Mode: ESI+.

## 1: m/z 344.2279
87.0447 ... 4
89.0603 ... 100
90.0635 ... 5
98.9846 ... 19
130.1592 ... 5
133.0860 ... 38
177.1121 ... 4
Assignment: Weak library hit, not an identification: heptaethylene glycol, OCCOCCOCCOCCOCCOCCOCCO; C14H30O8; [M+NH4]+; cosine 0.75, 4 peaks. Formula: undetermined. Small ions: 89.0603 C4H9O2+. Often a marker: 89.0603 (polyethylene glycol unit); isomers are possible. RT = 4036 s

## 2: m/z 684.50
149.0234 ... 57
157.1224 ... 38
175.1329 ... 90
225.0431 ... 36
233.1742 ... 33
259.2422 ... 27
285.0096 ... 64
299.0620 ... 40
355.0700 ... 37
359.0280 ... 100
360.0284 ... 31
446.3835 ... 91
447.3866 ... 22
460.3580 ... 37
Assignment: Reads as siloxane background ion. (p = 0.95). RT = 4037 s

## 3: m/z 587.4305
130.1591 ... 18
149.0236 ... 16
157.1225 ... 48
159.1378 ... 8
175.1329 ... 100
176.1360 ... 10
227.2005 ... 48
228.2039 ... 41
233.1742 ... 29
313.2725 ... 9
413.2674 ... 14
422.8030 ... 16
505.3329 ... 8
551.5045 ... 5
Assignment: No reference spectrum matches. Formula: undetermined. Small ions: 130.1591 C8H20N+. RT = 4040 s

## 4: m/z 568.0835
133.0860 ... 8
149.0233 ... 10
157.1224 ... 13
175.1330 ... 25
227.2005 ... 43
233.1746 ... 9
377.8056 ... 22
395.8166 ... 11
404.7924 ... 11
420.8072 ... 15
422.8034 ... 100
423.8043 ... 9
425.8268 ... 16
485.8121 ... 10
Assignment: Reads as inorganic or metal-containing ion. (p = 0.80). RT = 4042 s

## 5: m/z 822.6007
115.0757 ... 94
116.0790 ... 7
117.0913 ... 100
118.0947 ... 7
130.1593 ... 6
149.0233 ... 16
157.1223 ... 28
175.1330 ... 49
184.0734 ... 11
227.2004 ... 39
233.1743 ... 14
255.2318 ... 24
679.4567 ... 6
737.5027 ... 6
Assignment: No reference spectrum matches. Formula: undetermined. Small ions: 130.1593 C8H20N+, 117.0913 C6H13O2+, 115.0757 C6H11O2+. RT = 4042 s

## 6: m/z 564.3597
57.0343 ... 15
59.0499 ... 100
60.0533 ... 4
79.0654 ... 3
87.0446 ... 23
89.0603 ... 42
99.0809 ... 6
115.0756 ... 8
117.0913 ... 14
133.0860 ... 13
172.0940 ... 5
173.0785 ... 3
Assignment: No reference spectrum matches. Formula: undetermined. Small ions: 117.0913 C6H13O2+, 115.0756 C6H11O2+, 99.0809 C6H11O+, 89.0603 C4H9O2+, 87.0446 C4H7O2+, 59.0499 C3H7O+, 57.0343 C3H5O+. Often a marker: 89.0603 (polyethylene glycol unit); isomers are possible. RT = 4046 s

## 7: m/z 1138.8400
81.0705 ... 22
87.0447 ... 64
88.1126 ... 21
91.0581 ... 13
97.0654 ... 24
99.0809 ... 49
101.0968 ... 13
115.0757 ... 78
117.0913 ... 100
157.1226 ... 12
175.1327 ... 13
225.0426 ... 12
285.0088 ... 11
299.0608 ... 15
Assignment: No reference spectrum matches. Formula: undetermined. Small ions: 117.0913 C6H13O2+, 115.0757 C6H11O2+, 101.0968 C6H13O+, 99.0809 C6H11O+, 97.0654 C6H9O+, 88.1126 C5H14N+, 87.0447 C4H7O2+, 81.0705 C6H9+. RT = 4047 s

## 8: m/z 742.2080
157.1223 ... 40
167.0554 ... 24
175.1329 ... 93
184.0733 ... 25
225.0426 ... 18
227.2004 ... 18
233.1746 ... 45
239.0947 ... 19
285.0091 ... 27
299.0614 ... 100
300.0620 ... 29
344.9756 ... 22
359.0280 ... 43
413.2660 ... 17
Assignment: Reads as siloxane background ion. (p = 0.95). RT = 4047 s

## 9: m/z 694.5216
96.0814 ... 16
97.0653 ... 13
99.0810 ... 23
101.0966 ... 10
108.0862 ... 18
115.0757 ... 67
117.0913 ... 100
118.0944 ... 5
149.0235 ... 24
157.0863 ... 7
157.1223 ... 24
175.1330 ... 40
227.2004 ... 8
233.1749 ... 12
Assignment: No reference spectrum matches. Formula: undetermined. Small ions: 157.0863 C8H13O3+, 117.0913 C6H13O2+, 115.0757 C6H11O2+, 101.0966 C6H13O+, 99.0810 C6H11O+, 97.0653 C6H9O+, 96.0814 C6H10N+. RT = 4050 s

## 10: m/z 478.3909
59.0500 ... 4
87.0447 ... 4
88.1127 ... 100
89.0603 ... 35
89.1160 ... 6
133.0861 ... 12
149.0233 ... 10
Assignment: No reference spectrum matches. Formula: undetermined. Small ions: 89.0603 C4H9O2+, 88.1127 C5H14N+. Often a marker: 89.0603 (polyethylene glycol unit); isomers are possible. RT = 4053 s

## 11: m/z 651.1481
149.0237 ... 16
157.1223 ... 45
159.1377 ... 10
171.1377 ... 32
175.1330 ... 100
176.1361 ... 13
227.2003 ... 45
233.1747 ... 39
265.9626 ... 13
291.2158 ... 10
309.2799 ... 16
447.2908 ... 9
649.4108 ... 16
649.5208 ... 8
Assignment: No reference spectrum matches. Formula: undetermined. RT = 4057 s

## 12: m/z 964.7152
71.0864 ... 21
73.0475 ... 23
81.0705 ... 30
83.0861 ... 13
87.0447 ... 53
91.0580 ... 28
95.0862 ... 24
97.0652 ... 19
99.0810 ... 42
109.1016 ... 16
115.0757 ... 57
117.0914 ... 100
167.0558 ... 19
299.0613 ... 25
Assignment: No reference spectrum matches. Formula: undetermined. Small ions: 117.0914 C6H13O2+, 115.0757 C6H11O2+, 109.1016 C8H13+, 99.0810 C6H11O+, 97.0652 C6H9O+, 95.0862 C7H11+, 87.0447 C4H7O2+, 83.0861 C6H11+, 81.0705 C6H9+, 71.0864 C5H11+. RT = 4058 s

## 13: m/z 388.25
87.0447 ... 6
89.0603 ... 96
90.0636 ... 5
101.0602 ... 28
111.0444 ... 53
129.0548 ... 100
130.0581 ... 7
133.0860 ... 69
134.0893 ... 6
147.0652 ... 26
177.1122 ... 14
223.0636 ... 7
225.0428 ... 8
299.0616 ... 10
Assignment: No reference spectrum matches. Formula: undetermined. Small ions: 129.0548 C6H9O3+, 111.0444 C6H7O2+, 101.0602 C5H9O2+, 89.0603 C4H9O2+, 87.0447 C4H7O2+. Often a marker: 89.0603 (polyethylene glycol unit); isomers are possible. RT = 4060 s

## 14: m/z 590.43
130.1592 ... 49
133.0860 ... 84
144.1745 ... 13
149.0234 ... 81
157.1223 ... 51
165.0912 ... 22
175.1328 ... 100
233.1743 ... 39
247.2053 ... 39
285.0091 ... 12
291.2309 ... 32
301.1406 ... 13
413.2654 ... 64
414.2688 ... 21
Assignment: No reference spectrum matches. Formula: undetermined. Small ions: 130.1592 C8H20N+. RT = 4062 s

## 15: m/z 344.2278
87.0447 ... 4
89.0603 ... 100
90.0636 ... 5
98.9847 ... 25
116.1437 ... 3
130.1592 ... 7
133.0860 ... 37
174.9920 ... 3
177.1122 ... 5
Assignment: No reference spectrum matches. Formula: undetermined. Small ions: 130.1592 C8H20N+, 89.0603 C4H9O2+. Often a marker: 89.0603 (polyethylene glycol unit); isomers are possible. RT = 4063 s

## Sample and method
Source: Theonella swinhoei
Acquired on: Q Exactive
Study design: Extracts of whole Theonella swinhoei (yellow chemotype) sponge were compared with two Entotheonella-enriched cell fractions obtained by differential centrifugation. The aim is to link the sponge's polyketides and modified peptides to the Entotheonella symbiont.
Strain: yellow chemotype
Material: whole sponge
Data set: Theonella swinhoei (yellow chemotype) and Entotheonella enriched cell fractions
